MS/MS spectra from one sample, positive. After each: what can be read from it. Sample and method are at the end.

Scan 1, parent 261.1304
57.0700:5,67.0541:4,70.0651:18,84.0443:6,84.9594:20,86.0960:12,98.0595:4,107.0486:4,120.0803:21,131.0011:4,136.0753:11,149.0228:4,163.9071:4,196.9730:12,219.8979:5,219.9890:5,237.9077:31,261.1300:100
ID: By mass alone: 136.0753 C8H10NO+, 120.0803 C8H10N+, 107.0486 C7H7O+, 98.0595 C5H8NO+, 86.0960 C5H12N+, 84.0443 C4H6NO+, 70.0651 C4H8N+, 67.0541 C5H7+, 57.0700 C4H9+. Possible markers: 136.0753 (tyrosine immonium), 120.0803 (phenylalanine immonium), 86.0960 (leucine or isoleucine immonium). No formula scored well. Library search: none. RT 6.1 min.

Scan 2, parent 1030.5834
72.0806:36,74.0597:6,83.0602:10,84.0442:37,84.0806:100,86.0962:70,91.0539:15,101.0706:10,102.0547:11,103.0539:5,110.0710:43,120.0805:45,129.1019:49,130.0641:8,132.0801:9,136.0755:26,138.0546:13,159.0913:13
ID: By mass alone: 159.0913 C10H11N2+, 138.0546 C7H8NO2+, 136.0755 C8H10NO+, 132.0801 C9H10N+, 129.1019 C6H13N2O+, 120.0805 C8H10N+, 110.0710 C5H8N3+, 103.0539 C8H7+, 102.0547 C4H8NO2+, 101.0706 C4H9N2O+, 91.0539 C7H7+, 86.0962 C5H12N+, 84.0806 C5H10N+, 84.0442 C4H6NO+, 83.0602 C4H7N2+, 74.0597 C3H8NO+, 72.0806 C4H10N+. Possible markers: 136.0755 (tyrosine immonium), 120.0805 (phenylalanine immonium), 110.0710 (histidine immonium). No formula scored well. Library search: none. RT 6.0 min.

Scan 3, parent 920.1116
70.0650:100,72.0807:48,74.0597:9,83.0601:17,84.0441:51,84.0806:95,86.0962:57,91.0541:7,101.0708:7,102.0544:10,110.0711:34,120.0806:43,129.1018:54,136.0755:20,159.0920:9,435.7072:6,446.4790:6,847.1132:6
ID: By mass alone: 136.0755 C8H10NO+, 129.1018 C6H13N2O+, 120.0806 C8H10N+, 110.0711 C5H8N3+, 102.0544 C4H8NO2+, 101.0708 C4H9N2O+, 91.0541 C7H7+, 86.0962 C5H12N+, 84.0806 C5H10N+, 84.0441 C4H6NO+, 83.0601 C4H7N2+, 74.0597 C3H8NO+, 72.0807 C4H10N+, 70.0650 C4H8N+. Possible markers: 136.0755 (tyrosine immonium), 120.0806 (phenylalanine immonium), 110.0711 (histidine immonium). No formula scored well. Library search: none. RT 6.1 min.

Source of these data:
Sample origin: Mus musculus
Instrument: Q Exactive
Preparation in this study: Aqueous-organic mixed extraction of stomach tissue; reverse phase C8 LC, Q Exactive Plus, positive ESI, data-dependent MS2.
Material: stomach tissue
Method: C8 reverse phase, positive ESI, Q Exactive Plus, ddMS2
Time: 89 days
Stomach position: left
Health: uninfected
Project: Mice GIMap Stomach Positive
